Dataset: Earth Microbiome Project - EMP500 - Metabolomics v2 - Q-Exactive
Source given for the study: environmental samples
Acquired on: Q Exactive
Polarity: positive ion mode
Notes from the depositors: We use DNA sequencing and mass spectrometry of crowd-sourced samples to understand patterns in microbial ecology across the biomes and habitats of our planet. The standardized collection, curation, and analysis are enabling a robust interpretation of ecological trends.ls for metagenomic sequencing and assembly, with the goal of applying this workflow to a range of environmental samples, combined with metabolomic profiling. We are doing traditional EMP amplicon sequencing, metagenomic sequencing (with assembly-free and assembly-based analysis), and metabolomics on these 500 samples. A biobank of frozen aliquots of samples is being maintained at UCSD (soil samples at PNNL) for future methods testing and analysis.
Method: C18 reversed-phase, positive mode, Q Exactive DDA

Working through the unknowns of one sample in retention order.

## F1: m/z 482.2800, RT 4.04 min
196.1119|1000 (C14H14N+); 482.2789|259 (C31H36N3O2+ precursor); 264.1744|183 (C19H22N+); 414.2172|162 (C26H28N3O2+); 134.0961|57 (C9H12N+); 197.1193|55; 198.1276|55 (C14H16N+); 426.2171|52 (C27H28N3O2+)
69.0702|41 (C5H9+); 236.1071|36
Ion C31H36N3O2+, likely [M+H]+ of C31H35N3O2; structure open.

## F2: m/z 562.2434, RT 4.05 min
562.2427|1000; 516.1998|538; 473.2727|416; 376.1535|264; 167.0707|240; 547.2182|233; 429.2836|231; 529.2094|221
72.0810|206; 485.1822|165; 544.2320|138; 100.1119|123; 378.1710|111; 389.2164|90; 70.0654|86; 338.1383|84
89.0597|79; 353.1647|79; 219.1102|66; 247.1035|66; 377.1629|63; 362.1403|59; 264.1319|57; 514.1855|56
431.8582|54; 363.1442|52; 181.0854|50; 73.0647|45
Precursor loses H2O to 544.2320. Small ions: 167.0707 C9H11O3+, 100.1119 C6H14N+, 89.0597 C4H9O2+, 73.0647 C4H9O+, 72.0810 C4H10N+, 70.0654 C4H8N+.

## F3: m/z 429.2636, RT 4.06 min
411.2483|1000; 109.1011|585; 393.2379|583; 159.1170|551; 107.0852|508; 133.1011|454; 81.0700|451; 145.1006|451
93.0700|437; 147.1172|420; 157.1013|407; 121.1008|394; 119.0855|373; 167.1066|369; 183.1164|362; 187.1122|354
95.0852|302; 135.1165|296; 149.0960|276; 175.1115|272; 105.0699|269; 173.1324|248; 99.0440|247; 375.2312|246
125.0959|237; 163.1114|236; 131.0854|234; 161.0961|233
Precursor loses 3 H2O to 375.2312. Small ions: 173.1324 C13H17+, 167.1066 C10H15O2+, 163.1114 C11H15O+, 159.1170 C12H15+, 157.1013 C12H13+, 149.0960 C10H13O+, 147.1172 C11H15+, 145.1006 C11H13+, 135.1165 C10H15+, 133.1011 C10H13+, 131.0854 C10H11+, 125.0959 C8H13O+, 119.0855 C9H11+, 109.1011 C8H13+, 107.0852 C8H11+, 105.0699 C8H9+, 99.0440 C5H7O2+, 95.0852 C7H11+, 93.0700 C7H9+, 81.0700 C6H9+.

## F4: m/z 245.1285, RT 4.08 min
245.1296|1000 (C14H17N2O2+ precursor); 227.1189|134; 199.1239|96; 227.1439|60; 185.1322|54; 199.1480|49; 157.1012|48 (C12H13+); 201.1281|47
145.1009|45 (C11H13+); 149.0962|39 (C10H13O+); 200.1310|34 (C13H16N2+•); 227.1784|32; 143.0852|32 (C11H11+); 159.1172|31 (C12H15+); 131.0852|31 (C10H11+); 203.1439|29
83.0495|25 (C5H7O+); 171.1175|25 (C13H15+); 81.0702|22 (C6H9+); 86.0967|20 (C5H12N+); 107.0859|20 (C8H11+); 93.0702|19 (C7H9+); 133.1018|19 (C10H13+); 119.0857|19 (C9H11+)
105.0702|18 (C8H9+); 95.0858|17 (C7H11+); 97.0650|16 (C6H9O+); 186.1161|16
Ion C14H17N2O2+, likely [M+H]+ of C14H16N2O2; structure open.

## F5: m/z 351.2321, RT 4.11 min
209.1326|1000 (C16H17+); 333.2221|358; 157.1011|287 (C12H13+); 195.1167|221 (C15H15+); 293.1740|156; 169.1010|146 (C13H13+); 171.1166|142 (C13H15+); 95.0855|141 (C7H11+)
145.1011|140 (C11H13+); 315.2106|128 (C24H27+); 119.0855|124 (C9H11+); 107.0854|118 (C8H11+); 133.1011|115 (C10H13+); 139.0752|113 (C8H11O2+); 223.1489|112 (C17H19+); 93.0698|110 (C7H9+)
147.1166|108 (C11H15+); 167.1064|108 (C10H15O2+); 111.0804|106 (C7H11O+); 123.0804|105 (C8H11O+); 121.1012|104; 237.1642|104 (C18H21+); 81.0700|102 (C6H9+); 99.0440|102 (C5H7O2+)
181.1011|101 (C14H13+); 101.0597|97 (C5H9O2+); 149.0961|95 (C10H13O+); 109.1011|93 (C8H13+)
Best ion formula, uncertain: C24H31O2+.

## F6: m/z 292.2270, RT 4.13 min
292.2269|1000 (C18H30NO2+ precursor); 80.0496|242 (C5H6N+); 277.0732|75; 69.0702|19 (C5H9+); 248.0704|17; 83.0856|15 (C6H11+); 192.1746|11 (C13H22N+); 97.1012|11 (C7H13+)
95.0855|10; 55.0547|9; 81.0702|8; 107.0852|7; 274.1846|7
[M]+ of C18H30NO2; a weak lead is 13-pyridin-1-ium-1-yltridecanoic acid, O=C(O)CCCCCCCCCCCC[n+]1ccccc1 or something close to it.
Structure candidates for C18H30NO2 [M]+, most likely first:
0.55 13-pyridin-1-ium-1-yltridecanoic acid, O=C(O)CCCCCCCCCCCC[n+]1ccccc1
0.45 other

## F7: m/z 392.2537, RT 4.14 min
86.0964|1000 (C5H12N+); 357.2785|860; 199.1802|474 (C11H23N2O+); 163.1479|354 (C12H19+); 147.1166|314 (C11H15+); 95.0854|287 (C7H11+); 149.1324|279 (C11H17+); 81.0700|272 (C6H9+)
109.1011|270 (C8H13+); 121.1010|223; 135.1167|222 (C10H15+); 107.0854|211 (C8H11+); 161.1324|187 (C12H17+); 215.1793|186 (C16H23+); 227.1754|168 (C12H23N2O2+); 99.0440|166 (C5H7O2+)
133.1010|153 (C10H13+); 201.1634|150 (C15H21+); 339.2679|149; 175.1479|140 (C13H19+); 321.2576|127; 93.0698|126 (C7H9+); 261.1848|126 (C17H25O2+); 247.1690|122 (C16H23O2+)
119.0854|121 (C9H11+); 311.2728|121; 83.0856|105 (C6H11+); 207.1377|100 (C13H19O2+)
Ion C21H34N3O4+, likely [M+H]+ of C21H33N3O4; structure open. A better scan would help confirm this.

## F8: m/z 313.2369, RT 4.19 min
121.1011|1000; 135.1167|832 (C10H15+); 277.2163|780 (C18H29O2+); 81.0700|725 (C6H9+); 67.0545|696 (C5H7+); 95.0855|660 (C7H11+); 93.0699|647 (C7H9+); 107.0854|637 (C8H11+)
109.1011|468 (C8H13+); 69.0702|412 (C5H9+); 125.0960|388 (C8H13O+); 259.2054|380 (C18H27O+); 97.1012|359 (C7H13+); 79.0544|345 (C6H7+); 133.1010|321 (C10H13+); 147.1167|253 (C11H15+)
83.0856|250 (C6H11+); 119.0854|243 (C9H11+); 149.1326|219 (C11H17+); 295.2288|212; 145.1011|211 (C11H13+); 85.0648|204 (C5H9O+); 71.0494|198 (C4H7O+); 105.0699|192 (C8H9+)
55.0547|188 (C4H7+); 159.1167|180 (C12H15+); 171.1165|177 (C13H15+); 131.0854|177 (C10H11+)
Tentatively the lipid FA 18:1;O3 (C18H34O5, [M+H-H2O]+).

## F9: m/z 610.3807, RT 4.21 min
114.0550|1000 (C5H8NO2+); 58.0656|934 (C3H8N+); 287.1608|716 (C13H23N2O5+); 202.1073|668 (C9H16NO4+); 224.1277|540 (C12H18NO3+); 157.0972|448 (C7H13N2O2+); 196.1330|397 (C11H18NO2+); 84.0810|396 (C5H10N+)
86.0965|344 (C5H12N+); 398.2277|324 (C19H32N3O6+); 180.1380|309 (C11H18NO+); 175.1077|306 (C7H15N2O3+); 86.0601|304 (C4H8NO+); 483.3188|250; 497.2968|234 (C24H41N4O7+); 469.3024|212 (C23H41N4O6+)
610.3792|188 (C30H52N5O8+ precursor); 210.1124|184 (C11H16NO3+); 197.1651|168 (C11H21N2O+); 511.3141|164; 582.3915|158; 178.1219|149 (C11H16NO+); 277.1897|137 (C14H23N5O+•); 313.1766|130 (C15H25N2O5+)
370.2333|129 (C18H32N3O5+); 214.1444|129 (C11H20NO3+); 70.0655|126 (C4H8N+); 183.1491|124 (C10H19N2O+)
[M+H]+ of C30H51N5O8; probably Destruxin C, CCC(C)C1NC(=O)C2CCCN2C(=O)C(CC(C)CO)OC(=O)CCNC(=O)C(C)N(C)C(=O)C(C(C)C)N(C)C1=O or a near isomer. Likely class: Peptidomimetics.

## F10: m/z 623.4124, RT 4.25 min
286.1759|1000 (C13H24N3O4+); 114.0549|896 (C5H8NO2+); 201.1231|869 (C9H17N2O3+); 86.0965|785 (C5H12N+); 197.1646|660 (C11H21N2O+); 84.0808|539 (C5H10N+); 58.0656|477 (C3H8N+); 338.2438|436 (C18H32N3O3+)
157.0971|402 (C7H13N2O2+); 225.1598|291 (C12H21N2O2+); 86.0601|243 (C4H8NO+); 130.0863|182 (C6H12NO2+); 397.2445|164 (C19H33N4O5+); 399.2603|148 (C19H35N4O5+); 510.3282|141 (C25H44N5O6+); 310.2117|138 (C16H28N3O3+)
199.1435|128 (C10H19N2O2+); 623.4128|112 (C31H55N6O7+ precursor); 174.1237|103 (C7H16N3O2+); 423.2972|74 (C22H39N4O4+); 482.3343|63 (C24H44N5O5+); 142.0861|60 (C7H12NO2+); 210.1487|58 (C12H20NO2+); 114.0913|57 (C6H12NO+)
184.0966|53 (C9H14NO3+); 103.0868|50 (C4H11N2O+); 166.0863|47 (C9H12NO2+); 268.1658|43 (C13H22N3O3+)
Ion C31H55N6O7+, likely [M+H]+ of C31H54N6O7; structure open.
Structure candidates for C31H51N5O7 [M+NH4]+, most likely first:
0.14 destruxin A5, C=CCC1OC(=O)CCNC(=O)C(C)N(C)C(=O)C(C(C)CC)N(C)C(=O)C(C(C)CC)NC(=O)C2C(C)CCN2C1=O
0.86 other

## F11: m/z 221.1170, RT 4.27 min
221.1169|1000 (C13H17O3+ precursor); 161.1324|116; 119.0854|109 (C9H11+); 107.0854|101 (C8H11+); 105.0699|91 (C8H9+); 175.1479|85; 133.1010|76 (C10H13+); 121.1011|69
93.0699|68 (C7H9+); 145.1009|61 (C11H13+); 147.1167|61 (C11H15+); 163.1116|54 (C11H15O+); 95.0855|52 (C7H11+); 161.0963|51 (C11H13O+); 147.0803|48 (C10H11O+); 101.0234|45 (C4H5O3+)
175.1116|45 (C12H15O+); 109.0647|43 (C7H9O+); 81.0700|42 (C6H9+); 203.1429|41; 135.0804|40 (C9H11O+); 79.0545|37 (C6H7+); 203.1056|36 (C13H15O2+); 175.0755|34 (C11H11O2+)
123.0805|33 (C8H11O+); 127.0389|33 (C6H7O3+); 133.0644|32 (C9H9O+); 193.1586|29
Ion C13H17O3+, likely [M+H-H2O]+ of C13H18O4; structure open. A better scan would help confirm this.

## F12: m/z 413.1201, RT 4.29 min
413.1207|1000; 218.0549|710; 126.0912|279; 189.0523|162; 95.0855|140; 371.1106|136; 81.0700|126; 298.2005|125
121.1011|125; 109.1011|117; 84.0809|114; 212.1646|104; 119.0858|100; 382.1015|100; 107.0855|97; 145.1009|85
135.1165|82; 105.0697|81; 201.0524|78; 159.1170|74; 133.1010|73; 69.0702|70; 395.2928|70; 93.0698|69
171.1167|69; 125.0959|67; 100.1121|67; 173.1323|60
Precursor loses C2H2O to 371.1106. Small ions: 173.1323 C13H17+, 171.1167 C13H15+, 159.1170 C12H15+, 145.1009 C11H13+, 135.1165 C10H15+, 133.1010 C10H13+, 126.0912 C7H12NO+, 125.0959 C8H13O+, 119.0858 C9H11+, 109.1011 C8H13+, 107.0855 C8H11+, 105.0697 C8H9+, 100.1121 C6H14N+, 95.0855 C7H11+, 93.0698 C7H9+, 84.0809 C5H10N+, 81.0700 C6H9+, 69.0702 C5H9+.

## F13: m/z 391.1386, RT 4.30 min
196.0728|1000 (C10H12O4+•); 195.0650|995 (C10H11O4+); 356.2664|811; 310.2607|702; 167.0702|620 (C9H11O3+); 181.0493|558 (C9H9O4+); 338.2557|506; 373.2928|396
355.2628|374; 309.2573|373; 337.2523|222; 145.1011|208 (C11H13+); 245.1535|190 (C16H21O2+); 227.1431|190 (C16H19O+); 125.0961|161 (C8H13O+); 246.1568|157
372.2894|150; 149.1324|147 (C11H17+); 107.0854|145 (C8H11+); 147.1167|145 (C11H15+); 81.0700|142 (C6H9+); 107.0491|137 (C7H7O+); 199.1479|135 (C15H19+); 154.0622|130 (C8H10O3+•)
228.1466|128; 215.1788|122; 320.2446|122; 95.0854|121 (C7H11+)
Best ion formula, uncertain: C20H23O8+.

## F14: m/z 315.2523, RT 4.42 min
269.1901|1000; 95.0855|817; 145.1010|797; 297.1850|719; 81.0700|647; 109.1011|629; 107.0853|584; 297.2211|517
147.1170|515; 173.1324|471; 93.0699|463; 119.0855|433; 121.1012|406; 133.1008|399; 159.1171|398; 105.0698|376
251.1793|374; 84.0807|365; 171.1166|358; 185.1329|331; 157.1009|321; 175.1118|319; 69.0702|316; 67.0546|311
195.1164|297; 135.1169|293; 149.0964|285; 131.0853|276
Small ions: 109.1011 C8H13+, 107.0853 C8H11+, 105.0698 C8H9+, 95.0855 C7H11+, 93.0699 C7H9+, 84.0807 C5H10N+, 81.0700 C6H9+, 69.0702 C5H9+, 67.0546 C5H7+.

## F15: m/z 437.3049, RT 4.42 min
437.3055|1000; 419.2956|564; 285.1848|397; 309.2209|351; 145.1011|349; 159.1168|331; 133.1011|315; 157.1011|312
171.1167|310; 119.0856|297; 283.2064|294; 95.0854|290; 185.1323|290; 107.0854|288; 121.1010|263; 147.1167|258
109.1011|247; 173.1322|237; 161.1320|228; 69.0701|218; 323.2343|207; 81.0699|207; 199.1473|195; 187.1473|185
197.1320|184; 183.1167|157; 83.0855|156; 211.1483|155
Small ions: 173.1322 C13H17+, 171.1167 C13H15+, 161.1320 C12H17+, 159.1168 C12H15+, 157.1011 C12H13+, 147.1167 C11H15+, 145.1011 C11H13+, 133.1011 C10H13+, 119.0856 C9H11+, 109.1011 C8H13+, 107.0854 C8H11+, 95.0854 C7H11+, 83.0855 C6H11+, 81.0699 C6H9+, 69.0701 C5H9+.

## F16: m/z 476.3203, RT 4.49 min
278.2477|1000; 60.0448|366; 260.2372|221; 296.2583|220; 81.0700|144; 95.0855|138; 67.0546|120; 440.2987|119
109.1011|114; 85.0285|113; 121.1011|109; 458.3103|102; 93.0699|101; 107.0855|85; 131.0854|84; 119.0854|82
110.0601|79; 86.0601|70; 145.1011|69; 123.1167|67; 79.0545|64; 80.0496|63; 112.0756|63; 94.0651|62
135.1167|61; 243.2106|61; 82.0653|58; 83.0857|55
Precursor loses H2O to 458.3103, 2 H2O to 440.2987. Tentative formulas, best first: C24H46NO8+ (95% of fragment height). Under C24H46NO8+: assigned ions: 458.3103 C24H44NO7+, 296.2583 C18H34NO2+, 278.2477 C18H32NO+, 260.2372 C18H30N+, 243.2106 C18H27+, 145.1011 C11H13+, 135.1167 C10H15+, 131.0854 C10H11+, 123.1167 C9H15+, 119.0854 C9H11+, 112.0756 C6H10NO+, 110.0601 C6H8NO+, 109.1011 C8H13+, 107.0855 C8H11+, 95.0855 C7H11+, 94.0651 C6H8N+, 93.0699 C7H9+, 86.0601 C4H8NO+, 85.0285 C4H5O2+, 83.0857 C6H11+, 82.0653 C5H8N+, 81.0700 C6H9+, 80.0496 C5H6N+, 79.0545 C6H7+, 67.0546 C5H7+, 60.0448 C2H6NO+.

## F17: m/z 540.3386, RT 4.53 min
72.0810|1000 (C4H10N+); 86.0965|597 (C5H12N+); 267.1706|310 (C14H23N2O3+); 239.1756|210 (C13H23N2O2+); 380.2538|190 (C20H34N3O4+); 285.1807|145 (C14H25N2O4+); 168.1018|127 (C9H14NO2+); 185.1283|116 (C9H17N2O2+)
185.1644|104 (C10H21N2O+); 140.1069|94 (C8H14NO+); 161.0918|92 (C6H13N2O3+); 398.2648|77 (C20H36N3O5+); 213.1595|73 (C11H21N2O2+); 338.6646|65; 186.1121|60 (C9H16NO3+); 111.0804|50 (C7H11O+)
373.2454|49; 157.1331|48 (C8H17N2O+); 352.2599|47 (C19H34N3O3+); 284.1971|45 (C14H26N3O3+); 451.2910|44 (C23H39N4O5+); 469.3042|42; 55.0546|39; 257.1494|39
144.1018|36; 328.1866|32; 229.1542|31; 520.9750|31
[M+H]+ of C26H45N5O7; a weak lead is Isariin D, CCCCC1CC(=O)NCC(=O)NC(C(C)C)C(=O)NC(CC(C)C)C(=O)NC(C)C(=O)NC(C)C(=O)O1 or something close to it.
Structure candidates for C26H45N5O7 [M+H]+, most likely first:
0.67 Isariin D, CCCCC1CC(=O)NCC(=O)NC(C(C)C)C(=O)NC(CC(C)C)C(=O)NC(C)C(=O)NC(C)C(=O)O1
0.16 Iso-isariin D, CCC(C)C1CC(=O)NCC(=O)NC(C(C)C)C(=O)NC(CC(C)C)C(=O)NC(C)C(=O)NC(C)C(=O)O1
0.17 other

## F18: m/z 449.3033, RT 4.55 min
449.3026|1000 (C28H42NaO3+ precursor); 431.2927|343 (C28H40NaO2+); 187.1479|187 (C14H19+); 121.1010|169; 95.0854|165 (C7H11+); 185.1321|153 (C14H17+); 107.0853|153 (C8H11+); 119.0855|151 (C9H11+)
133.1010|144 (C10H13+); 255.1748|142 (C18H23O+); 109.1012|141 (C8H13+); 391.2622|138; 173.1320|130 (C13H17+); 197.1326|130 (C15H17+); 81.0701|130 (C6H9+); 145.1010|119 (C11H13+)
161.1320|119 (C12H17+); 199.1477|118 (C15H19+); 159.1166|114 (C12H15+); 147.1171|113 (C11H15+); 297.1839|103 (C20H25O2+); 171.1164|103 (C13H15+); 135.1167|95 (C10H15+); 93.0695|92 (C7H9+)
269.1893|92 (C19H25O+); 157.1016|89 (C12H13+); 183.1165|88 (C14H15+); 413.2839|86
Best ion formula, uncertain: C28H42NaO3+. This ion alone may not settle the call.

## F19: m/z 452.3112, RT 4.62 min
86.0965|1000 (C5H12N+); 226.1436|572 (C12H20NO3+); 198.1486|502 (C11H20NO2+); 84.0808|393 (C5H10N+); 339.2278|32
Best ion formula, uncertain: C24H42N3O5+. This ion alone may not settle the call.
